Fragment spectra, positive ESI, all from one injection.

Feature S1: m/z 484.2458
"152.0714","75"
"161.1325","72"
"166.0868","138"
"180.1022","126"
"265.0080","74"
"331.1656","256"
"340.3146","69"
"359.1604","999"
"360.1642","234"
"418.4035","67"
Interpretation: Likely formula C26H33N3O6 ([M+H]+, ion C26H34N3O6+). Class: Tetrapyrroles and derivatives. Elutes at 3.7 min.
Peak assignments: 359.1604 C19H23N2O5+ | 331.1656 C18H23N2O4+ | 180.1022 C10H14NO2+ | 166.0868 C9H12NO2+ | 161.1325 C12H17+ | 152.0714 C8H10NO2+

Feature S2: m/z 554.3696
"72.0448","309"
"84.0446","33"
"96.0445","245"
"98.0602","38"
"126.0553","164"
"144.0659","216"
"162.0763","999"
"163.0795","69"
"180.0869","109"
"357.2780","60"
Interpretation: Likely formula C30H51NO8 ([M+H]+, ion C30H52NO8+). Class: Steroids and steroid derivatives. Elutes at 3.5 min.
Peak assignments: 180.0869 C6H14NO5+ | 162.0763 C6H12NO4+ | 144.0659 C6H10NO3+ | 126.0553 C6H8NO2+ | 96.0445 C5H6NO+ | 72.0448 C3H6NO+

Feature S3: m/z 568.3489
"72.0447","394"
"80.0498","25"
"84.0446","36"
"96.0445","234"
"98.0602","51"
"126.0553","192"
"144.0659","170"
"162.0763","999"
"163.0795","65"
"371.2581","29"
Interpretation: By mass alone: 162.0763 C6H12NO4+, 144.0659 C6H10NO3+, 126.0553 C6H8NO2+, 98.0602 C5H8NO+, 96.0445 C5H6NO+, 72.0447 C3H6NO+. Ranked ion formulas (unconfirmed): C30H50NO9+ (87% of fragment height). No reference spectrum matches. Elutes at 3.1 min.

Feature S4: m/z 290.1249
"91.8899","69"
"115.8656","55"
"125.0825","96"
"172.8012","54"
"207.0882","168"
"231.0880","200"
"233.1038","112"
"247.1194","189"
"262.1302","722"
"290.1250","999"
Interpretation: Tentative composition C13H16N5O3+. A better scan would help confirm this. Elutes at 2.1 min.
Peak assignments: 290.1250 C13H16N5O3+ (precursor) | 262.1302 C12H16N5O2+ (CO lost) | 247.1194 C12H15N4O2+ (HNCO lost) | 233.1038 C11H13N4O2+ (C2H3NO lost) | 231.0880 C11H11N4O2+ (C2H5NO lost) | 207.0882 C9H11N4O2+ (C4H5NO lost) | 125.0825 C5H9N4+

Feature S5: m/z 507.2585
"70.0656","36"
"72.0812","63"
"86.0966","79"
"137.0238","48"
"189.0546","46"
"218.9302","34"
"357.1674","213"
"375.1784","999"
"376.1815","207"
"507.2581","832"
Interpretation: Tentative composition C25H40NaO9+. Elutes at 2.6 min.
Peak assignments: 507.2581 C25H40NaO9+ (precursor) | 375.1784 C19H28NaO6+ | 357.1674 C19H26NaO5+ | 189.0546 C11H9O3+ | 137.0238 C7H5O3+

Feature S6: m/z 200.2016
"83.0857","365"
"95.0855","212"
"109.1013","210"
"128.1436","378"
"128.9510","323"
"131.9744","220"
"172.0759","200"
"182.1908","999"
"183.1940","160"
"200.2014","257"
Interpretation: Tentative composition C12H26NO+. Elutes at 3.6 min.
Peak assignments: 200.2014 C12H26NO+ (precursor) | 182.1908 C12H24N+ (H2O lost) | 128.1436 C8H18N+ (C4H8O lost) | 109.1013 C8H13+ (C4H13NO lost) | 95.0855 C7H11+ | 83.0857 C6H11+

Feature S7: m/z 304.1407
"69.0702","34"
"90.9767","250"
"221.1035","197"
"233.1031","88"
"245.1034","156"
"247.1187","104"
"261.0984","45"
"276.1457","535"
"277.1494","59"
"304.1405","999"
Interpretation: Tentative composition C14H18N5O3+. A better scan would help confirm this. Elutes at 2.4 min.
Peak assignments: 304.1405 C14H18N5O3+ (precursor) | 276.1457 C13H18N5O2+ (CO lost) | 261.0984 C12H13N4O3+ (C2H5N lost) | 247.1187 C12H15N4O2+ (C2H3NO lost) | 245.1034 C12H13N4O2+ (C2H5NO lost) | 233.1031 C11H13N4O2+ (C3H5NO lost) | 221.1035 C10H13N4O2+ (C4H5NO lost) | 69.0702 C5H9+

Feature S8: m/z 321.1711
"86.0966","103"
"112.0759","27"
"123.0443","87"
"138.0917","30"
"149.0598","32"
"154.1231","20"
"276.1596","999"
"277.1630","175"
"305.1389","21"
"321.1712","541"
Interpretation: By mass alone: 123.0443 C7H7O2+, 86.0966 C5H12N+. No formula scored well. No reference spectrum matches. Elutes at 3.5 min.

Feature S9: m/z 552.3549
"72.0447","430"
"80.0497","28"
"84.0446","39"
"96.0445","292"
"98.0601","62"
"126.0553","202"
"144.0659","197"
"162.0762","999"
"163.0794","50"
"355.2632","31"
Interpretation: By mass alone: 162.0762 C6H12NO4+, 144.0659 C6H10NO3+, 126.0553 C6H8NO2+, 98.0601 C5H8NO+, 96.0445 C5H6NO+, 72.0447 C3H6NO+. Ranked ion formulas (unconfirmed): C30H50NO8+ (89% of fragment height). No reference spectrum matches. Elutes at 3.4 min.

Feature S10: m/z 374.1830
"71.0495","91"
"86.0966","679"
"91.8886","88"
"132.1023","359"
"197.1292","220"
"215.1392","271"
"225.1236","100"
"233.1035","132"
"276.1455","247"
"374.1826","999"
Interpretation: By mass alone: 132.1023 C6H14NO2+, 86.0966 C5H12N+, 71.0495 C4H7O+. Commonly read as 86.0966 (leucine or isoleucine immonium), though other structures fit. No formula scored well. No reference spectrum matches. Elutes at 2.5 min.

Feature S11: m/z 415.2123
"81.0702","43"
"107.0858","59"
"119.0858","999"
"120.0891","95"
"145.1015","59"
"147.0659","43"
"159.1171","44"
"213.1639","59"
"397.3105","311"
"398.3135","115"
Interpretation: Likely formula C24H30O6 ([M+H]+, ion C24H31O6+). Elutes at 5.0 min.
Peak assignments: 213.1639 C16H21+ | 159.1171 C12H15+ | 147.0659 C6H11O4+ | 145.1015 C11H13+ | 119.0858 C9H11+ | 107.0858 C8H11+ | 81.0702 C6H9+
Ranked candidates for C24H30O6 [M+H]+: Dimethyldibenzylidene sorbitol, Cc1ccc(C2OC3COC(c4ccc(C)c(C)c4)OC3C(C(O)CO)O2)cc1C 0.38 | CCc1ccc(C2OC3COC(c4ccc(CC)cc4)OC3C(C(O)CO)O2)cc1 0.11 | CCc1ccc(Cc2cc(C3OC(CO)C(O)C(O)C3O)c(C)c3c2OCC3)cc1 0.06 | Cc1ccc(C)c(C2OC3COC(c4cc(C)ccc4C)OC3C(C(O)CO)O2)c1 0.05 | Cc1cccc(C2OC3COC(c4cccc(C)c4C)OC3C(C(O)CO)O2)c1C 0.05 | something else 0.35

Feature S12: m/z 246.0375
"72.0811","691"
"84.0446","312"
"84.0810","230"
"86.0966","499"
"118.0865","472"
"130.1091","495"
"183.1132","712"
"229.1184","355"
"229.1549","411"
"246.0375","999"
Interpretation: By mass alone: 84.0446 C4H6NO+. Commonly read as 84.0446 (glutamate or glutamine fragment), though other structures fit. No formula scored well. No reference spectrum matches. Elutes at 0.4 min.

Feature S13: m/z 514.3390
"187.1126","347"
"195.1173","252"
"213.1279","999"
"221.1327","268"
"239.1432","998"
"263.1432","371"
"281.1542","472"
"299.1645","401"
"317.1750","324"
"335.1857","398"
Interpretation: No formula scored well. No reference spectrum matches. Elutes at 3.2 min.

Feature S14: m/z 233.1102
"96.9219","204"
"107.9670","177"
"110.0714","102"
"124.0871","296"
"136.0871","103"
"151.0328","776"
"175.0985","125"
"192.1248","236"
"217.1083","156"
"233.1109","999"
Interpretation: No formula scored well. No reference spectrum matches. Elutes at 7.2 min.

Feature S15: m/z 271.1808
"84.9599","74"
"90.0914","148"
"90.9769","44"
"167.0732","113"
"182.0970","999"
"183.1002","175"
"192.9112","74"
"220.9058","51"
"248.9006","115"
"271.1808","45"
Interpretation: Ranked ion formulas (unconfirmed): C17H23N2O+ (47% of fragment height). The first would be C17H22N2O as [M+H]+. Assuming C17H23N2O+: main product ions: 182.0970 C13H12N+, 90.0914 C4H12NO+. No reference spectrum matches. Elutes at 1.7 min.

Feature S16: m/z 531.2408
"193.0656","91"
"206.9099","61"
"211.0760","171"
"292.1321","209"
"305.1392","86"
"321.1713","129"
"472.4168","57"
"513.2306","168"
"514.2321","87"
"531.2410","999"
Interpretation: Likely formula C28H36N4O3S ([M+Na]+, ion C28H36N4NaO3S+). This ion alone may not settle the call. Elutes at 3.6 min.
Peak assignments: 531.2410 C28H36N4NaO3S+ (precursor) | 513.2306 C28H34N4NaO2S+ (H2O lost) | 321.1713 C19H21N4O+ | 305.1392 C18H20NNaO2+• | 292.1321 C17H19NNaO2+

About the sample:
Organism or sample type: Homo sapiens
Mass spectrometer: Q Exactive
Preparation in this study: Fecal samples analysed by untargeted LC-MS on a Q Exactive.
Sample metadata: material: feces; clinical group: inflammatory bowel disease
Title: IBD Stool Samples Metabolomics
